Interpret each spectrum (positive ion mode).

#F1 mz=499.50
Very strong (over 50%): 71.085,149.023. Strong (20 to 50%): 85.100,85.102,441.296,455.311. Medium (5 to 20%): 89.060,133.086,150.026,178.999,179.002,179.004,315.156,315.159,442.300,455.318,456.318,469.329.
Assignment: Fragments with one fitting formula: 149.023 C8H5O3+, 89.060 C4H9O2+. Often a marker: 149.023 (phthalate); isomers are possible. RT = 14.8 min

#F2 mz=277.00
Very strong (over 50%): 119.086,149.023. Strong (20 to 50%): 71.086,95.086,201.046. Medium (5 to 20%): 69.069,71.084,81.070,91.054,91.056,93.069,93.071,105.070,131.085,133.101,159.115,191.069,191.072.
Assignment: Fragments with one fitting formula: 149.023 C8H5O3+, 91.054 C7H7+, 71.086 C5H11+. Often a marker: 149.023 (phthalate), 91.054 (benzyl or tropylium); isomers are possible. RT = 14.7 min

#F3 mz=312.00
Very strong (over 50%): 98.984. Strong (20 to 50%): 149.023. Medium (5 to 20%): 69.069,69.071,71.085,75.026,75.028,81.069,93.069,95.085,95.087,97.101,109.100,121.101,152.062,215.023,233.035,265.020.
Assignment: Fragments with one fitting formula: 149.023 C8H5O3+, 97.101 C7H13+. Often a marker: 149.023 (phthalate); isomers are possible. RT = 14.7 min

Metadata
Study organism: Water
Study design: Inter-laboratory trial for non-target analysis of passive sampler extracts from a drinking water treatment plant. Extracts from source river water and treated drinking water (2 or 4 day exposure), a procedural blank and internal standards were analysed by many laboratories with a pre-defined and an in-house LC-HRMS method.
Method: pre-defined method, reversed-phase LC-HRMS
Material: drinking water passive sampler extract
Keywords: Network
MassIVE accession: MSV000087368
